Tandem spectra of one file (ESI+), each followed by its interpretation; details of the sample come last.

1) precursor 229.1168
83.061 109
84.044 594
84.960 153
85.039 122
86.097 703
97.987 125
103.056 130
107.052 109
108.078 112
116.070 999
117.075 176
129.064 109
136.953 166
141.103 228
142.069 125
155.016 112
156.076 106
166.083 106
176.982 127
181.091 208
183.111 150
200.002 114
Composition C10H17N2O4+; not identified further. A better scan would help confirm this. Estimated probability 0.90. Retention 1.8 min.
Peak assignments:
- 83.061 C4H7N2+
- 84.044 C4H6NO+
- 85.039 C3H5N2O+
- 86.097 C5H12N+
- 97.987 C3NO3+
- 116.070 C5H10NO2+

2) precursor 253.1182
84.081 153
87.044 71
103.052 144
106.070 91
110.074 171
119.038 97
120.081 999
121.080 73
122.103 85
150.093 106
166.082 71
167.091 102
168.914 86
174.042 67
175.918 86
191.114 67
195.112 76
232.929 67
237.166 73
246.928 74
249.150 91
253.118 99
C12H17N2O4+; most likely C12H16N2O4 as [M+H]+. No structure assigned. Estimated probability 0.78. Retention 1.5 min.
Possible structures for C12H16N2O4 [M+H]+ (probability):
- H-Phe-Ser-OH, NC(Cc1ccccc1)C(=O)NC(CO)C(=O)O, p=0.33
- Ser-phe, NC(CO)C(=O)NC(Cc1ccccc1)C(=O)O, p=0.05
- not listed, p=0.62
Peak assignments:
- 84.081 C5H10N+
- 87.044 C4H7O2+
- 120.081 C8H10N+
- 195.112 C10H15N2O2+ (loss of C2H2O2)
- 253.118 C12H17N2O4+ precursor

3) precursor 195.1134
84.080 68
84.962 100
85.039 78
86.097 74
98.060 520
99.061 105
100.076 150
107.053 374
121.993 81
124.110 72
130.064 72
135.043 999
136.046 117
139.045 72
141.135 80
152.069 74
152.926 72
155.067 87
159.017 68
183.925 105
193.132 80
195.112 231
Best ion formula, uncertain: C10H15N2O2+. Estimated probability 0.76. Retention 2.0 min.
Peak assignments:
- 84.080 C5H10N+
- 85.039 C3H5N2O+
- 86.097 C5H12N+
- 98.060 C5H8NO+ (loss of C5H7NO)
- 100.076 C5H10NO+ (loss of C5H5NO)
- 135.043 C8H7O2+ (loss of C2H8N2)
- 195.112 C10H15N2O2+ precursor

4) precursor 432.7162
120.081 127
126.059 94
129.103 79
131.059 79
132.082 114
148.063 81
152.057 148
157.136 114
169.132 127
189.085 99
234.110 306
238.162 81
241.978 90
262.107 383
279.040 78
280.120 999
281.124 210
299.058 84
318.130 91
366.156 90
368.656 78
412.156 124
Small ions: 131.059 C8H7N2+, 120.081 C8H10N+. Retention 1.6 min.

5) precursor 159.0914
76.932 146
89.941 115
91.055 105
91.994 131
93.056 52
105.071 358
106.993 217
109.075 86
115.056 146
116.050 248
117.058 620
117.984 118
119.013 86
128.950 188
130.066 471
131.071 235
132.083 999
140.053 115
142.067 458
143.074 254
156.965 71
Composition C10H11N2+; not identified further. A better scan would help confirm this. Retention 1.9 min.

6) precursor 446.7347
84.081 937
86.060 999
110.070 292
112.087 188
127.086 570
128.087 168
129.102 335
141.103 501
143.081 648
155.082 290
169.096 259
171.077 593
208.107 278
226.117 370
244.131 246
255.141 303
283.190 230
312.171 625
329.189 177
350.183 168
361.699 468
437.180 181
Small ions: 143.081 C6H11N2O2+, 141.103 C7H13N2O+, 110.070 C5H8N3+, 86.060 C4H8NO+, 84.081 C5H10N+. Commonly read as 110.070 (histidine immonium), 84.081 (lysine or pipecolate immonium), though other structures fit. Retention 2.2 min.

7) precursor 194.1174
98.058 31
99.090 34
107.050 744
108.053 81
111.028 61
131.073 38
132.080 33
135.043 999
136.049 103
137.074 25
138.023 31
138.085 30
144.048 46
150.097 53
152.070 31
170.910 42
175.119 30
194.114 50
Composition C11H16NO2+; not identified further. A better scan would help confirm this. Estimated probability 0.97. Retention 2.2 min.
Peak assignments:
- 107.050 C7H7O+ (loss of C4H9NO)
- 135.043 C8H7O2+ (loss of C3H9N)

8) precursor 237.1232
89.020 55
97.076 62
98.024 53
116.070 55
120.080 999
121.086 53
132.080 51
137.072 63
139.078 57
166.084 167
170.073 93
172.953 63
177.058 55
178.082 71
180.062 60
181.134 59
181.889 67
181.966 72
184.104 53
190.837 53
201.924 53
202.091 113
C12H17N2O3+; most likely C12H16N2O3 as [M+H]+. No structure assigned. Estimated probability 0.77. Retention 1.8 min.
Peak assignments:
- 97.076 C5H9N2+
- 98.024 C4H4NO2+
- 116.070 C5H10NO2+
- 120.080 C8H10N+
- 132.080 C9H10N+

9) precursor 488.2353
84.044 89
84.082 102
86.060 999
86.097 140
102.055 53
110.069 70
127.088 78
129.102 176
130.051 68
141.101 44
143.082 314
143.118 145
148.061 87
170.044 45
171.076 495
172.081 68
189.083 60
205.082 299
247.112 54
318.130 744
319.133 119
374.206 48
[M+H]+ of C20H33N5O9; a weak lead is CC(C)CC(NC(=O)CN)C(=O)N1CC(O)CC1C(=O)NCC(=O)NC(CCC(=O)O)C(=O)O or something close to it. Estimated probability 0.51. Retention 2.2 min.
Possible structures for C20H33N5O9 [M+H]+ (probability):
- CC(C)CC(NC(=O)CN)C(=O)N1CC(O)CC1C(=O)NCC(=O)NC(CCC(=O)O)C(=O)O, p=0.41
- CCC(C)C(NC(=O)CN)C(=O)N1CC(O)CC1C(=O)NCC(=O)NC(CCC(=O)O)C(=O)O (in silico), p=0.04
- not listed, p=0.55
Peak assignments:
- 84.044 C4H6NO+
- 84.082 C5H10N+
- 86.060 C4H8NO+
- 86.097 C5H12N+
- 102.055 C4H8NO2+
- 129.102 C6H13N2O+
- 143.082 C6H11N2O2+
- 143.118 C7H15N2O+
- 170.044 C7H8NO4+
- 171.076 C7H11N2O3+
- 205.082 C7H13N2O5+

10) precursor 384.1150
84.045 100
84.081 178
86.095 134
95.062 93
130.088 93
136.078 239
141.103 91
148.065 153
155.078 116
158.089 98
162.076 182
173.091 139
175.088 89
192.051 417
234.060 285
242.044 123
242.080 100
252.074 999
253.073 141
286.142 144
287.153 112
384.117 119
Likely S-N6-succinyladenosine, O=C(O)CC(Nc1ncnc2c1ncn2C1OC(CO)C(O)C1O)C(=O)O (C14H17N5O8, [M+H]+). Likely class: Purine nucleosides. Estimated probability 0.82. Retention 1.6 min.
Possible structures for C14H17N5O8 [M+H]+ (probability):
- S-N6-succinyladenosine, O=C(O)CC(Nc1ncnc2c1ncn2C1OC(CO)C(O)C1O)C(=O)O, p=0.82
- Nc1nc2c(c(=O)[nH]1)n(CC=CC(=O)O)c(=O)n2C1OC(CO)C(O)C1O, p=0.03
- not listed, p=0.15
Peak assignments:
- 84.081 C5H10N+
- 86.095 C5H12N+
- 173.091 C7H13N2O3+
- 252.074 C11H12N2O5+•
- 384.117 C14H18N5O8+ precursor

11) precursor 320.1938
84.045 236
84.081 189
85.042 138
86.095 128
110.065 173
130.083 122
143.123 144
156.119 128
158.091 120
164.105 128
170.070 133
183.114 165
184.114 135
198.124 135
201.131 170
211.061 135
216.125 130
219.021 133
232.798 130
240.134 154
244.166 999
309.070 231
Small ions: 158.091 C6H12N3O2+, 84.081 C5H10N+, 84.045 C4H6NO+. Commonly read as 84.081 (lysine or pipecolate immonium), 84.045 (glutamate or glutamine fragment), though other structures fit. Retention 1.5 min.

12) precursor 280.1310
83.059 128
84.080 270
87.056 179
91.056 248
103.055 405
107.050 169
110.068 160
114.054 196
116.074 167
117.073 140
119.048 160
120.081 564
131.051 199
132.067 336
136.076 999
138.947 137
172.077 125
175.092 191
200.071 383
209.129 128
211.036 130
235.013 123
[M+H]+ of C13H17N3O4; a weak lead is asparaginyl-phenylalanine, NC(=O)CC(N)C(=O)NC(Cc1ccccc1)C(=O)O or something close to it. A better scan would help confirm this. Estimated probability 0.51. Retention 1.6 min.
Possible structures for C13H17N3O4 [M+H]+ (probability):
- asparaginyl-phenylalanine, NC(=O)CC(N)C(=O)NC(Cc1ccccc1)C(=O)O, p=0.18
- NC(=O)C(Cc1ccccc1)NC(=O)C(N)CC(=O)O, p=0.06
- not listed, p=0.76
Peak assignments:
- 83.059 C4H7N2+
- 84.080 C5H10N+
- 87.056 C3H7N2O+
- 103.055 C8H7+
- 107.050 C7H7O+
- 114.054 C5H8NO2+
- 119.048 C8H7O+
- 120.081 C8H10N+
- 132.067 C8H8N2+•
- 136.076 C8H10NO+
- 200.071 C12H10NO2+ (loss of CH8N2O2)

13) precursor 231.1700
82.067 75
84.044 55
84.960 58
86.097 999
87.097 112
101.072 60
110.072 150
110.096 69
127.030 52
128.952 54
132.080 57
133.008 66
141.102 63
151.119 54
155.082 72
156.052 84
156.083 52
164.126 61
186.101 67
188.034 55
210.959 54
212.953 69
Best ion formula, uncertain: C11H23N2O3+. Likely class: Carboxylic acids and derivatives. Estimated probability 0.57. Retention 1.4 min.
Peak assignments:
- 84.044 C4H6NO+
- 86.097 C5H12N+
- 110.096 C7H12N+
- 132.080 C9H10N+ (loss of C2H13NO3)
- 141.102 C7H13N2O+ (loss of C4H10O2)

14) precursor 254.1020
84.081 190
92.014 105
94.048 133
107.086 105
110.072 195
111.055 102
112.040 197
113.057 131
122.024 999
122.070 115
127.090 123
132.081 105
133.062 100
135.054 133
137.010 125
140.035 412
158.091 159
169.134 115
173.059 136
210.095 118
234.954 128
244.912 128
C12H16NO5+; most likely C12H15NO5 as [M+H]+. No structure assigned. Estimated probability 0.77. Retention 1.8 min.
Peak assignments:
- 84.081 C5H10N+
- 107.086 C8H11+
- 112.040 C5H6NO2+
- 122.024 C6H4NO2+
- 132.081 C9H10N+
- 140.035 C6H6NO3+
- 173.059 C11H9O2+ (loss of CH7NO3)

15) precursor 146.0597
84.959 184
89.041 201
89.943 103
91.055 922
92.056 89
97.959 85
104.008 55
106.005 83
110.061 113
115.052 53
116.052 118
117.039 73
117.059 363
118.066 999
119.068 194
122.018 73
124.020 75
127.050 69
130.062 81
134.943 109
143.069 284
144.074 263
Composition C9H8NO+; not identified further. A better scan would help confirm this. Retention 1.9 min.

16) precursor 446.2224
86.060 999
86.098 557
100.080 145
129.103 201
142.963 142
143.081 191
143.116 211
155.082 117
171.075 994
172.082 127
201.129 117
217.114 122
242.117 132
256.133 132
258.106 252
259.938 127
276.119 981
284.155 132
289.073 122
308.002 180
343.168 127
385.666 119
Small ions: 143.081 C6H11N2O2+, 86.060 C4H8NO+. Retention 1.5 min.

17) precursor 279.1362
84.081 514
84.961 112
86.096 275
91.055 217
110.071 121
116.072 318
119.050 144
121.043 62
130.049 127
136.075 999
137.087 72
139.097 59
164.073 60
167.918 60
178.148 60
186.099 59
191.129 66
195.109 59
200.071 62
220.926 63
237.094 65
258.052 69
Small ions: 130.049 C5H8NO3+, 110.071 C5H8N3+, 86.096 C5H12N+, 84.081 C5H10N+. Commonly read as 86.096 (leucine or isoleucine immonium), 84.081 (lysine or pipecolate immonium), though other structures fit. Retention 1.6 min.

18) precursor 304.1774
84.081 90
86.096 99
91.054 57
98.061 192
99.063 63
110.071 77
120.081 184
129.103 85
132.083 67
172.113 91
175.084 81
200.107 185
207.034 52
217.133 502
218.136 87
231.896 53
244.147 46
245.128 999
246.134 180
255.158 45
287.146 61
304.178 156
Likely N=C(N)NCCCC1NC(=O)C(Cc2ccccc2)NC1=O or a close isomer (C15H21N5O2, [M+H]+). Likely class: Carboxylic acids and derivatives. Estimated probability 0.76. Retention 1.9 min.
Possible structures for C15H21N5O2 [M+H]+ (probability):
- N=C(N)NCCCC1NC(=O)C(Cc2ccccc2)NC1=O, p=0.76
- not listed, p=0.24
Peak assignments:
- 84.081 C5H10N+
- 86.096 C5H12N+
- 91.054 C7H7+
- 110.071 C5H8N3+
- 120.081 C8H10N+
- 129.103 C6H13N2O+
- 172.113 C12H14N+
- 200.107 C13H14NO+
- 217.133 C13H17N2O+ (loss of C2H5N3O)
- 245.128 C14H17N2O2+ (loss of CH5N3)
- 246.134 C12H16N5O+ (loss of C3H6O)
- 304.178 C15H22N5O2+ precursor

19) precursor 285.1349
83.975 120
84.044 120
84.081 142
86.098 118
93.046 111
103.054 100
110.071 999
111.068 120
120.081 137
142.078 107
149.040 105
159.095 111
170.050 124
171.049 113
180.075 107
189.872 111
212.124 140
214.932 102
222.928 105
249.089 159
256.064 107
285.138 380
C15H17N4O2+; most likely C15H16N4O2 as [M+H]+. No structure assigned. A better scan would help confirm this. Estimated probability 0.75. Retention 1.7 min.
Possible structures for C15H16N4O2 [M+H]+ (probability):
- CYCLO(-HIS-PHE), O=C1NC(Cc2cnc[nH]2)C(=O)NC1Cc1ccccc1, p=0.15
- not listed, p=0.85
Peak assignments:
- 84.044 C4H6NO+
- 84.081 C5H10N+
- 103.054 C8H7+
- 110.071 C5H8N3+
- 120.081 C8H10N+
- 142.078 C11H10+•
- 249.089 C15H11N3O+•

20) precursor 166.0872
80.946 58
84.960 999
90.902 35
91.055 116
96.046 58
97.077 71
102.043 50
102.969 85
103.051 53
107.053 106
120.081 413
Losses from the precursor: CH2O2 to 120.081, C2H5NO2 to 91.055. Small ions: 120.081 C8H10N+. Commonly read as 120.081 (phenylalanine immonium), though other structures fit. Retention 1.7 min.

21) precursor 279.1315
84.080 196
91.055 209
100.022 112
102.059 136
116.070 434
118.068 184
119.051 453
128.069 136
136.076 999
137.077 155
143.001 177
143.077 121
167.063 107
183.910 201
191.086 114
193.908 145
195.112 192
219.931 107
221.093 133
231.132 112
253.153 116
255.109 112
Small ions: 116.070 C5H10NO2+, 91.055 C7H7+, 84.080 C5H10N+. Commonly read as 91.055 (benzyl or tropylium), 84.080 (lysine or pipecolate immonium), though other structures fit. Retention 1.6 min.

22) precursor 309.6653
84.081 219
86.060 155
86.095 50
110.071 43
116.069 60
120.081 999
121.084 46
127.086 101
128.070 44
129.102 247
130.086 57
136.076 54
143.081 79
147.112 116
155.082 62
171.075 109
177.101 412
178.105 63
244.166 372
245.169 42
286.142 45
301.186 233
Small ions: 86.060 C4H8NO+, 84.081 C5H10N+. Commonly read as 84.081 (lysine or pipecolate immonium), though other structures fit. Retention 2.3 min.

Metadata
Acquired on: maXis
Preparation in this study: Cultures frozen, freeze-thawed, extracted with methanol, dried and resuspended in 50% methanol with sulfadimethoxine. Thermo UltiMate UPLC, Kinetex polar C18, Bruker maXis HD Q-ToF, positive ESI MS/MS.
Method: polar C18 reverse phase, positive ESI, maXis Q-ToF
Run type: medium control
Strain: Propionibacterium acnes HL013PA2
Extract: methanol
Time: 72 h anaerobic incubation
Medium: fecal culture medium with bile salts
Title: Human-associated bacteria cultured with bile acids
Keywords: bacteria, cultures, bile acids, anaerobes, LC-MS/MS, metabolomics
